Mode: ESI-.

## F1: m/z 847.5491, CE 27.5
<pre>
331.2633(66%) = C22H35O2-
305.2484(100%) = C20H33O2-
</pre>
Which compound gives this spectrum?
Best ion formula, uncertain: C48H80O10P-. Class: Glycerophospholipids.

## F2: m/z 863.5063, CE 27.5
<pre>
303.2321(58%) = C20H31O2-
281.2470(100%) = C16H34NaO2-
</pre>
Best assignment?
Best ion formula, uncertain: C45H77NaO12P-.

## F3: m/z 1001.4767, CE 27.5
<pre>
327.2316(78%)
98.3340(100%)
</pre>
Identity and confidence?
Best ion formula, uncertain: C47H80NaO17P2-. This ion alone may not settle the call. Much of the strong signal is not assigned to this ion.

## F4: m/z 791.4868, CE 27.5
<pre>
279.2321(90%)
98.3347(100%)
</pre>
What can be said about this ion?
Best ion formula, uncertain: C44H72O10P-. This scan alone may not settle the call. Much of the strong signal is not assigned to this ion.

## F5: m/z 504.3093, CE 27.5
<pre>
436.2811(42%)
307.2646(100%) = C20H35O2-
68.9554(43%)
</pre>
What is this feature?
Probably LPE 20:2, C25H48NO7P, as [M-H]-.

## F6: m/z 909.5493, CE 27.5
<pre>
307.2638(78%) = C20H35O2-
241.0113(68%) = C6H10O8P-
78.9590(100%) = O3P-
68.9081(60%)
</pre>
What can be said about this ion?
Probably PI 40:6, C49H83O13P, as [M-H]-.

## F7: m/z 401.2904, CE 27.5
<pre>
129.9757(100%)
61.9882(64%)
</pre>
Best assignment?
Best ion formula, uncertain: C22H41O6-. Much of the strong signal is not assigned to this ion.

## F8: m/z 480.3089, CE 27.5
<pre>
480.3091(6%) = C23H47NO7P- precursor
255.2327(100%) = C16H31O2-
224.0691(7%) = C7H15NO5P-
78.9590(5%) = O3P-
61.9882(2%)
</pre>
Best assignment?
Likely formula C23H48NO7P ([M-H]-, ion C23H47NO7P-). Class: Glycerophospholipids.
Structure candidates for C23H48NO7P [M-H]-, most likely first: 30% CCCCCCCCCCCCCCCC(=O)OCC(O)COP(=O)(O)OCCN(C)C | 70% none of these

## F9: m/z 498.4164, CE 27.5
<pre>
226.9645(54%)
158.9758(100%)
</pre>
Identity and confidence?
Composition C29H56NO5-; not identified further. This scan alone may not settle the call. Much of the strong signal is not assigned to this ion.

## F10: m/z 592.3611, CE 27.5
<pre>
307.2635(62%) = C20H35O2-
129.9758(95%)
61.9883(100%)
</pre>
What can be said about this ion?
Best ion formula, uncertain: C29H55NO9P-.

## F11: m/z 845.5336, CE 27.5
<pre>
331.2641(100%) = C22H35O2-
303.2326(83%) = C20H31O2-
98.3356(31%)
</pre>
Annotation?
Likely formula C48H79O10P ([M-H]-, ion C48H78O10P-). Class: Glycerophospholipids.

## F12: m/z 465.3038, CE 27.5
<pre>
465.3038(100%) = C27H45O4S- precursor
329.2487(4%) = C22H33O2-
112.9856(6%)
96.9600(61%) = HO4S-
69.0618(4%)
69.0476(4%)
68.9932(5%)
68.9846(5%)
68.9759(5%)
</pre>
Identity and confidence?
Tentatively cholesterol sulfate, CC(C)CCCC(C)C1CCC2C3CC=C4CC(OS(=O)(=O)O)CCC4(C)C3CCC12C (C27H46O4S, [M-H]-). Class: Steroids and steroid derivatives.
Structure candidates for C27H46O4S [M-H]-, most likely first: 55% cholesterol sulfate, CC(C)CCCC(C)C1CCC2C3CC=C4CC(OS(=O)(=O)O)CCC4(C)C3CCC12C | 5% 5a-cholest-7-en-3b-ol sulfate, CC(C)CCCC(C)C1CCC2C3=CCC4CC(OS(=O)(=O)O)CCC4(C)C3CCC21C | 40% none of these

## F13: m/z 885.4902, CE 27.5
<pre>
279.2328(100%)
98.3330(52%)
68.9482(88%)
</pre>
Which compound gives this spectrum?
Best ion formula, uncertain: C47H75NaO12P-. This ion alone may not settle the call. Much of the strong signal is not assigned to this ion.

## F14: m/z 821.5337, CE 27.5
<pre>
329.2471(28%)
281.2484(100%) = C18H33O2-
279.2330(15%) = C18H31O2-
98.3363(17%)
</pre>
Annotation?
Likely formula C46H79O10P ([M-H]-, ion C46H78O10P-).

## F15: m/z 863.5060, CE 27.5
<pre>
281.2489(100%) = C18H33O2-
69.0635(62%)
</pre>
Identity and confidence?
Best ion formula, uncertain: C45H77NaO12P-.

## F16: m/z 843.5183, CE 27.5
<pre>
329.2482(49%) = C22H33O2-
305.2480(25%) = C20H33O2-
303.2326(100%) = C20H31O2-
98.3335(24%)
</pre>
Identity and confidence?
Likely formula C48H77O10P ([M-H]-, ion C48H76O10P-). Class: Glycerophospholipids.

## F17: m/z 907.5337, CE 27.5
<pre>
281.2485(88%) = C18H33O2-
279.2328(100%) = C18H31O2-
</pre>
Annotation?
Best ion formula, uncertain: C49H80O13P-. Class: Glycerophospholipids.

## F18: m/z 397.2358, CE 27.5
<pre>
329.2479(100%) = C22H33O2- (loss of CHNaO2)
285.2591(48%) = C21H33-
90.9334(41%)
</pre>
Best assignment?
Probably FA 22:5, C22H34O2, as [M-H+HCOONa]-. This ion alone may not settle the call.

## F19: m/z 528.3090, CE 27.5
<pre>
331.2638(100%) = C22H35O2-
69.0596(21%)
69.0410(21%)
69.0137(29%)
</pre>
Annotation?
Probably LPE 22:4, C27H48NO7P, as [M-H]-.

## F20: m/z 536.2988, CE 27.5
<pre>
255.2327(34%) = C16H31O2-
101.0244(100%) = C4H5O3-
69.0128(9%)
</pre>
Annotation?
Tentatively the lipid PE 20:1;O (C25H48NO9P, [M-H]-).

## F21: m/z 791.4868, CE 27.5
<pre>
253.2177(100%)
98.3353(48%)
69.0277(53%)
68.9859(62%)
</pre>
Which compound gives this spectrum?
Best ion formula, uncertain: C44H72O10P-.

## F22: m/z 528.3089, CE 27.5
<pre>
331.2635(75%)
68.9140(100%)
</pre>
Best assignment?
Best ion formula, uncertain: C27H47NO7P-. This scan alone may not settle the call. Much of the strong signal is not assigned to this ion.

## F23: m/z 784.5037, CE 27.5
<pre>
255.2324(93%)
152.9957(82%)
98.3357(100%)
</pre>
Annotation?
Best ion formula, uncertain: C42H73NO10P-. What was isolated is the M+2 isotope of that ion.

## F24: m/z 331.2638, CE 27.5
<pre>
331.2639(100%) = C22H35O2- precursor
329.2478(1%)
313.2534(2%) = C22H33O- (loss of H2O)
287.2743(8%) = C21H35- (loss of CO2)
233.2273(3%) = C17H29- (loss of C5H6O2)
177.0905(1%)
83.0502(1%) = C5H7O-
70.0134(1%)
69.0303(2%)
59.0138(4%) = C2H3O2-
</pre>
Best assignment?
Likely formula C22H36O2 ([M-H]-, ion C22H35O2-). Class: Fatty Acyls.

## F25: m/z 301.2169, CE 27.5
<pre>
301.2170(100%) = C20H29O2- precursor
283.2063(3%) = C20H27O- (loss of H2O)
257.2273(64%) = C19H29- (loss of CO2)
257.1999(2%)
255.2121(2%)
238.1098(2%)
229.1973(2%)
223.1702(3%) = C14H23O2- (loss of C6H6)
210.9352(2%)
203.1802(18%) = C15H23- (loss of C5H6O2)
177.0917(2%)
135.1179(3%) = C10H15-
121.1020(3%) = C9H13-
117.0703(3%) = C9H9-
83.0502(3%) = C5H7O-
69.0334(8%)
68.9506(5%)
59.0138(19%) = C2H3O2-
</pre>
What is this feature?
Probably FA 20:5, C20H30O2, as [M-H]-.
